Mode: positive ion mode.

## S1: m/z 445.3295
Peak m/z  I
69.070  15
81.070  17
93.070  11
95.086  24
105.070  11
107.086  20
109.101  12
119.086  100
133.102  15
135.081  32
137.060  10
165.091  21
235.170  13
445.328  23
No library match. Formula candidates: C26H46NaO4+ (score 0.16, explains 100%). Low-mass fragments fit 137.060 C8H9O2+, 135.081 C9H11O+, 133.102 C10H13+, 119.086 C9H11+, 109.101 C8H13+, 107.086 C8H11+, 105.070 C8H9+, 95.086 C7H11+, 93.070 C7H9+, 81.070 C6H9+, 69.070 C5H9+. Retention time: 4.9 min.

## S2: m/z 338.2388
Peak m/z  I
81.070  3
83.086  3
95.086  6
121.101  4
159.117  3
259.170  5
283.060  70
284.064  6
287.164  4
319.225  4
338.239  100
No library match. No formula scored well. Low-mass fragments fit 121.101 C9H13+, 95.086 C7H11+. Retention time: 4.9 min.

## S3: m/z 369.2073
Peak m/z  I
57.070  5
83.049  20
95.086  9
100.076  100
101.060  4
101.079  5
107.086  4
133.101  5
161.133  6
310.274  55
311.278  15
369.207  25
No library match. No formula scored well. Low-mass fragments fit 161.133 C12H17+, 133.101 C10H13+, 100.076 C5H10NO+, 95.086 C7H11+, 83.049 C5H7O+, 57.070 C4H9+. Retention time: 4.9 min.

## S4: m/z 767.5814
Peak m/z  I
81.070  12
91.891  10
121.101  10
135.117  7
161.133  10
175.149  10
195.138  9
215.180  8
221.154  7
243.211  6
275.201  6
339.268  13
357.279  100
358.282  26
[M+H]+ of C48H78O7; a weak lead is CC(CCC(=O)OC1CCC2(C)C(CCC3C2CC(O)C2(C)C(C(C)CCC(=O)O)CCC32)C1)C1CCC2C3CCC4CC(O)CCC4(C)C3CC(O)C12C or something close to it. Class: Steroids and steroid derivatives. Retention time: 5.0 min.
Fragment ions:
357.279 C24H37O2+
339.268 C24H35O+
275.201 C18H27O2+
243.211 C18H27+
221.154 C14H21O2+
215.180 C16H23+
195.138 C12H19O2+
175.149 C13H19+
161.133 C12H17+
135.117 C10H15+
121.101 C9H13+
81.070 C6H9+

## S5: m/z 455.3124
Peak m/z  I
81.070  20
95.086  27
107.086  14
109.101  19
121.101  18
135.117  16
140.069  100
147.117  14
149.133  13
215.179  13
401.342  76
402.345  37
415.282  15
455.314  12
Tentative composition C27H44NaO4+. A better scan would help confirm this. Much of the strong signal is not assigned to this ion. Retention time: 5.0 min.

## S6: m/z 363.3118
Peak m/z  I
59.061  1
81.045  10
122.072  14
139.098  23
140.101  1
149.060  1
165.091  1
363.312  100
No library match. Formula candidates: C21H39N4O+ (score 0.71, explains 72%). If right, neutral C21H38N4O, [M+H]+. Under C21H39N4O+: peaks explained: 139.098 C6H11N4+, 122.072 C6H8N3+, 81.045 C4H5N2+, 59.061 C2H7N2+. Retention time: 5.1 min.

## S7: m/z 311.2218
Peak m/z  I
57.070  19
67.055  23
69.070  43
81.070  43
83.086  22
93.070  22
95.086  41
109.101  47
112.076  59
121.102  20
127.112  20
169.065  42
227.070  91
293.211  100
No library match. No formula scored well. Precursor loses H2O to 293.211. Low-mass fragments fit 127.112 C8H15O+, 121.102 C9H13+, 109.101 C8H13+, 95.086 C7H11+, 93.070 C7H9+, 83.086 C6H11+, 81.070 C6H9+, 69.070 C5H9+, 67.055 C5H7+, 57.070 C4H9+. Retention time: 5.2 min.

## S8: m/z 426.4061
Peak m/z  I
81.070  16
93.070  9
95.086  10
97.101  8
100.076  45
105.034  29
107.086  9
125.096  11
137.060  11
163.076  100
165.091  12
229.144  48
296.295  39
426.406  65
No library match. No formula scored well. Low-mass fragments fit 137.060 C8H9O2+, 125.096 C8H13O+, 107.086 C8H11+, 100.076 C5H10NO+, 97.101 C7H13+, 95.086 C7H11+, 93.070 C7H9+, 81.070 C6H9+. Retention time: 5.2 min.

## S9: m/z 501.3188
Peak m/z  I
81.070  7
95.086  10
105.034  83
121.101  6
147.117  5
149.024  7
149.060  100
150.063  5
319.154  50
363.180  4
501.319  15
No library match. No formula scored well. Low-mass fragments fit 121.101 C9H13+, 95.086 C7H11+, 81.070 C6H9+. Retention time: 5.2 min.

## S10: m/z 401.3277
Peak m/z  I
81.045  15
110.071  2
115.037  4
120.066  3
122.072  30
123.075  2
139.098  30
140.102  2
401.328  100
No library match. Formula candidates: C24H41N4O+ (score 0.51, explains 70%). If right, neutral C24H40N4O, [M+H]+. Under C24H41N4O+: fragment formulas: 139.098 C6H11N4+, 122.072 C6H8N3+, 110.071 C5H8N3+, 81.045 C4H5N2+. Retention time: 5.2 min.

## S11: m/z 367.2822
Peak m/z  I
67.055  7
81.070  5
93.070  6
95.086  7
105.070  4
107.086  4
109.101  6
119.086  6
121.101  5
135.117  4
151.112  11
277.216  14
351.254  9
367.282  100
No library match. No formula scored well. Low-mass fragments fit 151.112 C10H15O+, 135.117 C10H15+, 121.101 C9H13+, 119.086 C9H11+, 109.101 C8H13+, 107.086 C8H11+, 105.070 C8H9+, 95.086 C7H11+, 93.070 C7H9+, 81.070 C6H9+, 67.055 C5H7+. Retention time: 5.3 min.

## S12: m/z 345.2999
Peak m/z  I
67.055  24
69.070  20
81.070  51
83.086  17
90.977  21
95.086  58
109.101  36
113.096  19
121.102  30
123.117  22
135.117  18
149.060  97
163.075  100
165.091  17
Tentative composition C20H41O4+. Retention time: 5.3 min.
Fragment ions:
135.117 C10H15+
123.117 C9H15+
121.102 C9H13+
113.096 C7H13O+
109.101 C8H13+
95.086 C7H11+
83.086 C6H11+
81.070 C6H9+
69.070 C5H9+
67.055 C5H7+

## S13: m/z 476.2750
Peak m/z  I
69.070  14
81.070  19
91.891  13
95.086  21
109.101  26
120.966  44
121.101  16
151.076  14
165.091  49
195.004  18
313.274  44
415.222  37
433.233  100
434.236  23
Likely the lipid LPE 16:0 (C21H44NO7P, [M+Na]+). Retention time: 5.3 min.
Fragment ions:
433.233 C19H39NaO7P+ (loss of C2H5N)
415.222 C19H37NaO6P+ (loss of C2H7NO)
313.274 C19H37O3+
195.004 C3H9NaO6P+
165.091 C10H13O2+
151.076 C9H11O2+
121.101 C9H13+
109.101 C8H13+
95.086 C7H11+
81.070 C6H9+
69.070 C5H9+

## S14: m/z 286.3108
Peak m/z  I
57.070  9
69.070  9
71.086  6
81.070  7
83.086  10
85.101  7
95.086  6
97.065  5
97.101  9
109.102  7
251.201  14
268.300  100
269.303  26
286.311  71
Ion C18H40NO+, likely [M+H]+ of C18H39NO; structure open. Retention time: 5.4 min.
Chance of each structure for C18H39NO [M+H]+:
18-aminooctadecan-9-ol, CCCCCCCCC(O)CCCCCCCCCN 0.07
1-aminooctadecan-9-ol, CCCCCCCCCC(O)CCCCCCCCN 0.04
1-aminooctadecan-7-ol, CCCCCCCCCCCC(O)CCCCCCN 0.04
none of these 0.85
Fragment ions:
286.311 precursor
268.300 C18H38N+ (loss of H2O)
109.102 C8H13+
97.101 C7H13+
95.086 C7H11+
85.101 C6H13+
83.086 C6H11+
81.070 C6H9+
71.086 C5H11+
69.070 C5H9+
57.070 C4H9+

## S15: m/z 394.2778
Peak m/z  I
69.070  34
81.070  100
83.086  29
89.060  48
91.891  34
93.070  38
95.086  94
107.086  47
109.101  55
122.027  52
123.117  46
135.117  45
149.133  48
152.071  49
[M+H]+ of C23H39NO2S; best candidate, uncertain: S-geranylgeranyl-cysteine, CC(C)=CCCC(C)=CCCC(C)=CCCC(C)=CCSCC(N)C(=O)O. Class: Prenol lipids. Retention time: 5.4 min.
Chance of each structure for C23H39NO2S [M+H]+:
S-geranylgeranyl-cysteine, CC(C)=CCCC(C)=CCCC(C)=CCCC(C)=CCSCC(N)C(=O)O 0.54
CC(C)=CCCC(C)=CCC(C=C(C)CCC=C(C)C)SCC(N)C(=O)O 0.06
CC(C)=CCCC(C)=CCCC(C)=CCCC(C)=CCNC(CS)C(=O)O 0.05
CC(C)=CCCC(C)=CCCC(C)=CCCC(C)=CCOC(=O)C(N)CS 0.03
none of these 0.32
Fragment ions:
152.071 C8H10NO2+
149.133 C11H17+
135.117 C10H15+
123.117 C9H15+
122.027 C3H8NO2S+
109.101 C8H13+
107.086 C8H11+
95.086 C7H11+
93.070 C7H9+
83.086 C6H11+
81.070 C6H9+
69.070 C5H9+

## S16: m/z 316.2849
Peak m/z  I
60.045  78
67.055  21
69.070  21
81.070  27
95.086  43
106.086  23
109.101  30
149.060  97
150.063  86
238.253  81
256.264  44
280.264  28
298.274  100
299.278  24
Likely the lipid Cer 18:0;O2 (C18H37NO3, [M+H]+). Retention time: 5.4 min.
Fragment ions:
298.274 C18H36NO2+ (loss of H2O)
280.264 C18H34NO+ (loss of 2 H2O)
256.264 C16H34NO+ (loss of C2H4O2)
238.253 C16H32N+ (loss of C2H6O3)
109.101 C8H13+
106.086 C4H12NO2+
95.086 C7H11+
81.070 C6H9+
69.070 C5H9+
67.055 C5H7+
60.045 C2H6NO+

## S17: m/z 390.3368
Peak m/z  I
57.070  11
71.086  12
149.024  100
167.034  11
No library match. No formula scored well. Low-mass fragments fit 71.086 C5H11+, 57.070 C4H9+. Retention time: 5.4 min.

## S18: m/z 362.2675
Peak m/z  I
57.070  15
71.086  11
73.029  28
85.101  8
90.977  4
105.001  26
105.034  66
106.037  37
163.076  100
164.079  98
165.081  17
Tentative composition C20H37NNaO3+. Another ion of the same compound would help confirm this. Retention time: 5.6 min.
Fragment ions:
163.076 C10H11O2+
105.034 C7H5O+
85.101 C6H13+
73.029 C3H5O2+
71.086 C5H11+
57.070 C4H9+

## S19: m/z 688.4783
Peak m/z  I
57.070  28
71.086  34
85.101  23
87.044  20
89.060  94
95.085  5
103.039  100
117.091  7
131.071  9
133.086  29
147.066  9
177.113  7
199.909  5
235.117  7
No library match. Formula candidates: C40H66NO8+ (score 0.73, explains 83%). If right, neutral C40H65NO8, [M+H]+. Under C40H66NO8+: fragment formulas: 235.117 C10H19O6+, 147.066 C6H11O4+, 131.071 C6H11O3+, 117.091 C6H13O2+, 103.039 C4H7O3+, 95.085 C7H11+, 87.044 C4H7O2+, 85.101 C6H13+, 71.086 C5H11+, 57.070 C4H9+. Retention time: 5.7 min.

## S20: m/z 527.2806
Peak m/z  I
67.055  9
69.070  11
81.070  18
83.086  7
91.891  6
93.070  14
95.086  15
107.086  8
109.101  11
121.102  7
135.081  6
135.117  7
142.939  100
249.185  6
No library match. No formula scored well. Low-mass fragments fit 135.117 C10H15+, 135.081 C9H11O+, 121.102 C9H13+, 109.101 C8H13+, 107.086 C8H11+, 95.086 C7H11+, 93.070 C7H9+, 83.086 C6H11+, 81.070 C6H9+, 69.070 C5H9+, 67.055 C5H7+. Retention time: 5.7 min.

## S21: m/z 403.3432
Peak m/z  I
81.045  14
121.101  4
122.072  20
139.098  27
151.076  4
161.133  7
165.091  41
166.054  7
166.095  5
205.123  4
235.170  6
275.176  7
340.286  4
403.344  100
Tentative composition C24H43N4O+. A better scan would help confirm this. Retention time: 5.7 min.

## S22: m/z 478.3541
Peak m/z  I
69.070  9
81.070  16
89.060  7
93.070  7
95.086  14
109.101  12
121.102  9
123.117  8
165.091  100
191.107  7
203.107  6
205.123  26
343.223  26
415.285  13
Ion C28H48NO5+, likely [M+NH4]+ of C28H44O5; structure open. Retention time: 5.7 min.
Fragment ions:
415.285 C26H39O4+ (loss of C2H9NO)
205.123 C13H17O2+
203.107 C13H15O2+
191.107 C12H15O2+
165.091 C10H13O2+
123.117 C9H15+
121.102 C9H13+
109.101 C8H13+
95.086 C7H11+
93.070 C7H9+
81.070 C6H9+
69.070 C5H9+

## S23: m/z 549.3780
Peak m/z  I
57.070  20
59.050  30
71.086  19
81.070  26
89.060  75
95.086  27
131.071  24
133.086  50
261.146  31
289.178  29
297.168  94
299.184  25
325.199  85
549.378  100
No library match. No formula scored well. Low-mass fragments fit 133.086 C6H13O3+, 131.071 C6H11O3+, 95.086 C7H11+, 89.060 C4H9O2+, 81.070 C6H9+, 71.086 C5H11+, 59.050 C3H7O+, 57.070 C4H9+. Often a marker: 133.086 (polyethylene glycol unit), 89.060 (polyethylene glycol unit); isomers are possible. Retention time: 5.8 min.

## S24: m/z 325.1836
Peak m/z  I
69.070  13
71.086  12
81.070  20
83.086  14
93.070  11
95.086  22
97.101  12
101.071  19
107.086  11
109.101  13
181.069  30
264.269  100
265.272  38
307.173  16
Tentative composition C18H29O3S+. Retention time: 5.8 min.
Fragment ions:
307.173 C18H27O2S+ (loss of H2O)
181.069 C10H13OS+
109.101 C8H13+
107.086 C8H11+
97.101 C7H13+
95.086 C7H11+
93.070 C7H9+
83.086 C6H11+
81.070 C6H9+
71.086 C5H11+
69.070 C5H9+

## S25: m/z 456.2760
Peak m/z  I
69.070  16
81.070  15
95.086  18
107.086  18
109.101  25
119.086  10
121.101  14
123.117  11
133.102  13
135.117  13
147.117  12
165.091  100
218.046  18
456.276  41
Tentative composition C22H43NNaO5S+. Another ion of the same compound would help confirm this. Retention time: 5.8 min.
Fragment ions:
456.276 precursor
165.091 C10H13O2+
147.117 C11H15+
135.117 C10H15+
133.102 C10H13+
123.117 C9H15+
121.101 C9H13+
119.086 C9H11+
109.101 C8H13+
107.086 C8H11+
95.086 C7H11+
81.070 C6H9+
69.070 C5H9+

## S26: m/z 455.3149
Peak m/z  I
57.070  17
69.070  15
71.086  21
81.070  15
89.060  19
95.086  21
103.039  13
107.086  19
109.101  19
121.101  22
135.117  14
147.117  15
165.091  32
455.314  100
Tentative composition C27H44NaO4+. Another ion of the same compound would help confirm this. Retention time: 5.9 min.
Fragment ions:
455.314 precursor
165.091 C10H13O2+
147.117 C11H15+
135.117 C10H15+
121.101 C9H13+
109.101 C8H13+
107.086 C8H11+
103.039 C4H7O3+
95.086 C7H11+
81.070 C6H9+
71.086 C5H11+
69.070 C5H9+
57.070 C4H9+

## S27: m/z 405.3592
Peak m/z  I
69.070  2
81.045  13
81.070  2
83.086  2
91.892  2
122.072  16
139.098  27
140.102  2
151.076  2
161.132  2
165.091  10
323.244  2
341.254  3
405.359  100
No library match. No formula scored well. Low-mass fragments fit 161.132 C12H17+, 139.098 C6H11N4+, 122.072 C6H8N3+, 83.086 C6H11+, 81.070 C6H9+, 81.045 C4H5N2+, 69.070 C5H9+. Retention time: 5.9 min.

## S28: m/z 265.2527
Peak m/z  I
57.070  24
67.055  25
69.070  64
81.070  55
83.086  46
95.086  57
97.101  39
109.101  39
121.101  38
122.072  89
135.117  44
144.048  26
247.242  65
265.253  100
The ion is C18H33O+. Class: Fatty Acyls. Retention time: 6.0 min.
Fragment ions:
265.253 precursor
247.242 C18H31+ (loss of H2O)
135.117 C10H15+
121.101 C9H13+
109.101 C8H13+
97.101 C7H13+
95.086 C7H11+
83.086 C6H11+
81.070 C6H9+
69.070 C5H9+
67.055 C5H7+
57.070 C4H9+

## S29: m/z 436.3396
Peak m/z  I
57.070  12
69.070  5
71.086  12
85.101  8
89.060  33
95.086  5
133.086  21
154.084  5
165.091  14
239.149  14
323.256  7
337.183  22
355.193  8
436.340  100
Ion C24H47NNaO4+, likely [M+Na]+ of C24H47NO4; structure open. Another ion of the same compound would help confirm this. Retention time: 6.0 min.
Fragment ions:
436.340 precursor
323.256 C18H36NaO3+
165.091 C10H13O2+
154.084 C6H13NNaO2+
95.086 C7H11+
85.101 C6H13+
71.086 C5H11+
69.070 C5H9+
57.070 C4H9+

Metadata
Sample origin: Homo sapiens
Acquired on: Q Exactive
Study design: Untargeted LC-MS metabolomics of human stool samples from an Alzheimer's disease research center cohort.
Run details: material: stool
Study: U19 Stanford ADRC Samples
